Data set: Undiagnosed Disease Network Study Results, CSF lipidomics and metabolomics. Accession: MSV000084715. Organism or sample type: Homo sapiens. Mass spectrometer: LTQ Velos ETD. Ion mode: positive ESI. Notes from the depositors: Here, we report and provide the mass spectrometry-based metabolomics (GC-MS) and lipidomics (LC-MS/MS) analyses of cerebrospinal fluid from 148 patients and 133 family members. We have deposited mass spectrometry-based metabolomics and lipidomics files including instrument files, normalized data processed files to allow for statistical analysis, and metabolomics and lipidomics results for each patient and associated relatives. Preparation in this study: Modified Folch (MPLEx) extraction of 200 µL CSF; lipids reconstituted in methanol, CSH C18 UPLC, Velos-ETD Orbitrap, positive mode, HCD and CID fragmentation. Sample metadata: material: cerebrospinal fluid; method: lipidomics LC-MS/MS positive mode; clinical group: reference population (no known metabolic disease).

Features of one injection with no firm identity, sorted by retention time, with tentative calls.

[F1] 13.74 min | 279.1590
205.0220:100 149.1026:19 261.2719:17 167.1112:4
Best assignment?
Composition C16H23O4+; not identified further. A better scan would help confirm this. Much of the strong signal is not assigned to this ion.

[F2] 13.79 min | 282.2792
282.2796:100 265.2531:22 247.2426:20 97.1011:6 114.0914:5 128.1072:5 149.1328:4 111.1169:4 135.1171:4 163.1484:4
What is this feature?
Tentatively the lipid FA 18:1 amide (C18H35NO, [M+H]+). Confidence 0.61.
Peak assignments: m/z 282.2796 C18H36NO+ (precursor) | m/z 265.2531 C18H33O+ (NH3 lost) | m/z 247.2426 C18H31+ (H2O + NH3 lost) | m/z 149.1328 C11H17+ (C7H19NO lost) | m/z 135.1171 C10H15+ (C8H21NO lost) | m/z 128.1072 C7H14NO+ (C11H22 lost) | m/z 114.0914 C6H12NO+ (C12H24 lost) | m/z 111.1169 C8H15+ (C10H21NO lost) | m/z 97.1011 C7H13+ (C11H23NO lost)

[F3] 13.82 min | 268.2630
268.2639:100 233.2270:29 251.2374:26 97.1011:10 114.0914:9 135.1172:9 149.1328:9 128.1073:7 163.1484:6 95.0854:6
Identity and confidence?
Tentatively the lipid FA 17:1 amide (C17H33NO, [M+H]+). Confidence 0.57.
Peak assignments: m/z 268.2639 C17H34NO+ (precursor) | m/z 251.2374 C17H31O+ (NH3 lost) | m/z 233.2270 C17H29+ (H2O + NH3 lost) | m/z 135.1172 C10H15+ (C7H19NO lost) | m/z 128.1073 C7H14NO+ (C10H20 lost) | m/z 114.0914 C6H12NO+ (C11H22 lost) | m/z 97.1011 C7H13+ (C10H21NO lost) | m/z 95.0854 C7H11+ (C10H23NO lost)

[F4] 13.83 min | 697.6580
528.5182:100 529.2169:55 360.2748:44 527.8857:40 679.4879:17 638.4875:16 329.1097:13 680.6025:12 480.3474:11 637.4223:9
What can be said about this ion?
Composition C44H86N2NaO2+; not identified further. This ion alone may not settle the call.

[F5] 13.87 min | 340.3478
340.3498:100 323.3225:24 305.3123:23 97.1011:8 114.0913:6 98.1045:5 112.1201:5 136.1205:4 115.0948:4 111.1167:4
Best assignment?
Precursor loses NH3 to 323.3225. Fragments with one fitting formula: 114.0913 C6H12NO+, 111.1167 C8H15+, 97.1011 C7H13+.

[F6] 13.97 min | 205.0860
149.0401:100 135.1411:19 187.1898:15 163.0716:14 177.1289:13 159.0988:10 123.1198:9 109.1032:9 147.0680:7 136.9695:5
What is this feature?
Ion formula probably C12H13O3+. A better scan would help confirm this. Much of the strong signal is not assigned to this ion.

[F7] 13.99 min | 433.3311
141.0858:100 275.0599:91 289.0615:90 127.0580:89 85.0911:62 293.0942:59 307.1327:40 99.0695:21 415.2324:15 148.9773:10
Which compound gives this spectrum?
Ion formula probably C27H45O4+. A better scan would help confirm this. Much of the strong signal is not assigned to this ion.

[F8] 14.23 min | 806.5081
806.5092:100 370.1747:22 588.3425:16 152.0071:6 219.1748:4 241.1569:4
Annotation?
[M+Na]+ of C48H69N3O6; a weak lead is CC(C)Cc1cc(Cn2c(=O)n(Cc3cc(CC(C)C)c(O)c(C(C)(C)C)c3)c(=O)n(Cc3cc(CC(C)C)c(O)c(C(C)(C)C)c3)c2=O)cc(C(C)(C)C)c1O or something close to it. Likely class: Benzene and substituted derivatives. Confidence 0.51.
Chance of each structure for C48H69N3O6 [M+Na]+: 30% Irganox 3114, CC(C)(C)c1cc(Cn2c(=O)n(Cc3cc(C(C)(C)C)c(O)c(C(C)(C)C)c3)c(=O)n(Cc3cc(C(C)(C)C)c(O)c(C(C)(C)C)c3)c2=O)cc(C(C)(C)C)c1O | 3% CC(C)Cc1cc(Cn2c(=O)n(Cc3cc(CC(C)C)c(O)c(C(C)(C)C)c3)c(=O)n(Cc3cc(CC(C)C)c(O)c(C(C)(C)C)c3)c2=O)cc(C(C)(C)C)c1O | 67% none of these
Peak assignments: m/z 806.5092 C48H69N3NaO6+ (precursor) | m/z 370.1747 C18H25N3NaO4+ | m/z 241.1569 C15H22NaO+ | m/z 219.1748 C15H23O+ | m/z 152.0071 C3H3N3NaO3+

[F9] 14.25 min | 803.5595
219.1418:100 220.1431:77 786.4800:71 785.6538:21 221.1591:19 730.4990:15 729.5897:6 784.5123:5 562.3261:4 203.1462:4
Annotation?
Ion formula probably C48H73N4O6+. The selected precursor is its M+2 isotope peak.

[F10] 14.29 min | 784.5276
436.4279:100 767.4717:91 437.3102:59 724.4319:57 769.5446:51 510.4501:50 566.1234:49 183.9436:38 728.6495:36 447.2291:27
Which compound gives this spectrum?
Ion formula probably C48H70N3O6+. This ion alone may not settle the call. Much of the strong signal is not assigned to this ion.

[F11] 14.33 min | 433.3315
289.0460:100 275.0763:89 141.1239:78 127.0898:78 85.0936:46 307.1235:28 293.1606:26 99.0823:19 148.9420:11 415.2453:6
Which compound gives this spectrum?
Ion formula probably C27H45O4+. A better scan would help confirm this. Much of the strong signal is not assigned to this ion.

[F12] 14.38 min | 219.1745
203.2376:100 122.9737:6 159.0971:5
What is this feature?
Ion formula probably C15H23O+.

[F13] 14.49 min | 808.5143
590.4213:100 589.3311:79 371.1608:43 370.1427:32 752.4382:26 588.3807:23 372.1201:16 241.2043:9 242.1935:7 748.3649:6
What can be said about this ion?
Ion formula probably C48H69N3NaO6+. The selected precursor is its M+2 isotope peak. Confidence 0.56.

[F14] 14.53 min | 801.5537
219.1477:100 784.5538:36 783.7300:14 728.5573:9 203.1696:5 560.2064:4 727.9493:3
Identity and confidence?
Ion formula probably C48H73N4O6+. This ion alone may not settle the call. Confidence 0.73.
Peak assignments: m/z 784.5538 C48H72N4O5+•

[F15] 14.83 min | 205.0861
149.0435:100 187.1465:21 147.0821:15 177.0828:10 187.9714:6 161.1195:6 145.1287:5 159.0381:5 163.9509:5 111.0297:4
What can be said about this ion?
Ion formula probably C12H13O3+. A better scan would help confirm this. Much of the strong signal is not assigned to this ion.

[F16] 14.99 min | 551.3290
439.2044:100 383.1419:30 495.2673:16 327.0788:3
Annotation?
Tentatively bis(2,4-ditert-butylphenyl) phenyl phosphate, CC(C)(C)c1ccc(OP(=O)(Oc2ccccc2)Oc2ccc(C(C)(C)C)cc2C(C)(C)C)c(C(C)(C)C)c1 (C34H47O4P, [M+H]+). Likely class: Organic phosphoric acids and derivatives. Confidence 0.55.
Chance of each structure for C34H47O4P [M+H]+: 55% bis(2,4-ditert-butylphenyl) phenyl phosphate, CC(C)(C)c1ccc(OP(=O)(Oc2ccccc2)Oc2ccc(C(C)(C)C)cc2C(C)(C)C)c(C(C)(C)C)c1 | 45% none of these
Peak assignments: m/z 495.2673 C30H40O4P+ (C4H8 lost) | m/z 439.2044 C26H32O4P+ (C8H16 lost) | m/z 383.1419 C22H24O4P+ (C12H24 lost)

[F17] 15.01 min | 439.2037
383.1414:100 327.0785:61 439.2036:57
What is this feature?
C26H32O4P+; most likely C26H31O4P as [M+H]+. No structure assigned. Confidence 0.78.
Chance of each structure for C26H31O4P [M+H]+: 30% bis(4-tert-butylphenyl) phenyl phosphate, CC(C)(C)c1ccc(OP(=O)(Oc2ccccc2)Oc2ccc(C(C)(C)C)cc2)cc1 | 12% bis(2-tert-butylphenyl) phenyl phosphate, CC(C)(C)c1ccccc1OP(=O)(Oc1ccccc1)Oc1ccccc1C(C)(C)C | 3% (2,4-ditert-butylphenyl) diphenyl phosphate, CC(C)(C)c1ccc(OP(=O)(Oc2ccccc2)Oc2ccccc2)c(C(C)(C)C)c1 | 55% none of these
Peak assignments: m/z 439.2036 C26H32O4P+ (precursor) | m/z 383.1414 C22H24O4P+ (C4H8 lost) | m/z 327.0785 C18H16O4P+ (C8H16 lost)

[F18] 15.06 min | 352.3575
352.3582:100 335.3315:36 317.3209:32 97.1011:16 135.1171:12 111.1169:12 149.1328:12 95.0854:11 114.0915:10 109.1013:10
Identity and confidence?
Tentatively the lipid FA 23:1 amide (C23H45NO, [M+H]+). Confidence 0.52.
Peak assignments: m/z 352.3582 C23H46NO+ (precursor) | m/z 335.3315 C23H43O+ (NH3 lost) | m/z 317.3209 C23H41+ (H2O + NH3 lost) | m/z 149.1328 C11H17+ | m/z 135.1171 C10H15+ | m/z 114.0915 C6H12NO+ | m/z 111.1169 C8H15+ | m/z 109.1013 C8H13+ | m/z 97.1011 C7H13+ | m/z 95.0854 C7H11+

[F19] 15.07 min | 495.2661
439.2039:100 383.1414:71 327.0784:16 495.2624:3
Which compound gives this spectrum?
Tentatively tris(4-tert-butylphenyl) phosphate, CC(C)(C)c1ccc(OP(=O)(Oc2ccc(C(C)(C)C)cc2)Oc2ccc(C(C)(C)C)cc2)cc1 (C30H39O4P, [M+H]+). Confidence 0.53.
Chance of each structure for C30H39O4P [M+H]+: 53% tris(4-tert-butylphenyl) phosphate, CC(C)(C)c1ccc(OP(=O)(Oc2ccc(C(C)(C)C)cc2)Oc2ccc(C(C)(C)C)cc2)cc1 | 9% Tris(tert-butylphenyl) phosphate, CC(C)(C)c1ccccc1OP(=O)(Oc1ccccc1C(C)(C)C)Oc1ccccc1C(C)(C)C | 6% tris[4-(2-methylpropyl)phenyl] phosphate, CC(C)Cc1ccc(OP(=O)(Oc2ccc(CC(C)C)cc2)Oc2ccc(CC(C)C)cc2)cc1 | 32% none of these
Peak assignments: m/z 495.2624 C30H40O4P+ (precursor) | m/z 439.2039 C26H32O4P+ (C4H8 lost) | m/z 383.1414 C22H24O4P+ (C8H16 lost) | m/z 327.0784 C18H16O4P+ (C12H24 lost)

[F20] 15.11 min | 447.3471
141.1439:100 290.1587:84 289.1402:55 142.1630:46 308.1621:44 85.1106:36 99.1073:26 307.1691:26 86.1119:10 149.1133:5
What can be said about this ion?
Ion formula probably C28H47O4+. A better scan would help confirm this. Much of the strong signal is not assigned to this ion.

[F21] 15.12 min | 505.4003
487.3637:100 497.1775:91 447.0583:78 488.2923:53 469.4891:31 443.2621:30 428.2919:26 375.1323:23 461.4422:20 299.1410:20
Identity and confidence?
Ion formula probably C30H53N2O4+. A better scan would help confirm this. Much of the strong signal is not assigned to this ion.

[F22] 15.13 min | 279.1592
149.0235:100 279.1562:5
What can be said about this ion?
C16H23O4+; most likely C16H22O4 as [M+H]+. No structure assigned. Likely class: Benzene and substituted derivatives. Confidence 0.88.
Chance of each structure for C16H22O4 [M+H]+: 30% Diisobutyl phthalate, CC(C)COC(=O)c1ccccc1C(=O)OCC(C)C | 7% Dibutyl phthalate, CCCCOC(=O)c1ccccc1C(=O)OCCCC | 7% Octyl hydrogen phthalate, CCCCCCCCOC(=O)c1ccccc1C(=O)O | 56% none of these
Peak assignments: m/z 279.1562 C16H23O4+ (precursor) | m/z 149.0235 C8H5O3+ (C8H18O lost)

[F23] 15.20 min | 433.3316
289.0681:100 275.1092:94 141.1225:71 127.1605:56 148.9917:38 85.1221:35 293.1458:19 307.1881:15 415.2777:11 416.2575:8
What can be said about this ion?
Ion formula probably C27H45O4+. Much of the strong signal is not assigned to this ion.

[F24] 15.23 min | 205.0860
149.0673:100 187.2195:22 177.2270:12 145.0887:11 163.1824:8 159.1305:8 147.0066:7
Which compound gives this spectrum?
Ion formula probably C12H13O3+. A better scan would help confirm this. Much of the strong signal is not assigned to this ion.

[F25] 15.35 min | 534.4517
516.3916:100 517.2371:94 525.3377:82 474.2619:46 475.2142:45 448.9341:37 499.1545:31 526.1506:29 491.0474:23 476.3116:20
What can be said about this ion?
Ion formula probably C33H60NO4+. A better scan would help confirm this. Much of the strong signal is not assigned to this ion.

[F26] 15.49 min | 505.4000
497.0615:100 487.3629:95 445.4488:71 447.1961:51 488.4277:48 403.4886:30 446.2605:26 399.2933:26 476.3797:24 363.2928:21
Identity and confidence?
Ion formula probably C30H53N2O4+. A better scan would help confirm this. Much of the strong signal is not assigned to this ion.

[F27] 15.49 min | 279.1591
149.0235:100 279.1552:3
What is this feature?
C16H23O4+; most likely C16H22O4 as [M+H]+. No structure assigned. Confidence 0.84.
Chance of each structure for C16H22O4 [M+H]+: 30% Dibutyl phthalate, CCCCOC(=O)c1ccccc1C(=O)OCCCC | 7% Diisobutyl phthalate, CC(C)COC(=O)c1ccccc1C(=O)OCC(C)C | 7% Octyl hydrogen phthalate, CCCCCCCCOC(=O)c1ccccc1C(=O)O | 56% none of these
Peak assignments: m/z 149.0235 C8H5O3+ (C8H18O lost)

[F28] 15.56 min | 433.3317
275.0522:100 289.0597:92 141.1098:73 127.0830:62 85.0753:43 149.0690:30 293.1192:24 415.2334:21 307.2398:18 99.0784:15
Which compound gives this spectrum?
Ion formula probably C27H45O4+. A better scan would help confirm this. Much of the strong signal is not assigned to this ion.

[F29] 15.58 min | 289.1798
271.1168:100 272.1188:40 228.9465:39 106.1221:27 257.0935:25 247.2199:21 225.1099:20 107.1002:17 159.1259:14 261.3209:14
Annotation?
Composition C18H25O3+; not identified further. A better scan would help confirm this. Much of the strong signal is not assigned to this ion.

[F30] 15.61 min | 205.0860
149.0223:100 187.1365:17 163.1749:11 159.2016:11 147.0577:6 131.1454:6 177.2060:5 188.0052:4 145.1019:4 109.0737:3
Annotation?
Ion formula probably C12H13O3+. A better scan would help confirm this.

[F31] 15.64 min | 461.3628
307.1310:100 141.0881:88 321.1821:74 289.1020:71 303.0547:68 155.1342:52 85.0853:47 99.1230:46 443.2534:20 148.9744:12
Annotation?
Ion formula probably C29H49O4+. A better scan would help confirm this. Much of the strong signal is not assigned to this ion.

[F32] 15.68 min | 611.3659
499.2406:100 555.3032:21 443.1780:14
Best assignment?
Ion formula probably C40H52O3P+. Confidence 0.66.
Chance of each structure for C40H51O3P [M+H]+: 10% CC(C)(C)c1ccc(OP(Oc2ccc(-c3ccccc3)cc2)Oc2ccc(C(C)(C)C)cc2C(C)(C)C)c(C(C)(C)C)c1 (in silico) | 90% none of these
Peak assignments: m/z 555.3032 C36H44O3P+ (C4H8 lost) | m/z 499.2406 C32H36O3P+ (C8H16 lost) | m/z 443.1780 C28H28O3P+ (C12H24 lost)

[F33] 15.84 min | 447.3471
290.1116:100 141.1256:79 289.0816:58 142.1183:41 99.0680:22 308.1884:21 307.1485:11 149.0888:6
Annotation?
Ion formula probably C28H47O4+. A better scan would help confirm this. Much of the strong signal is not assigned to this ion.

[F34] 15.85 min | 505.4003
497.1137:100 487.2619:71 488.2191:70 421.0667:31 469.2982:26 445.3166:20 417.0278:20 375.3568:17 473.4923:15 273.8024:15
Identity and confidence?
Ion formula probably C30H53N2O4+. A better scan would help confirm this. Much of the strong signal is not assigned to this ion.
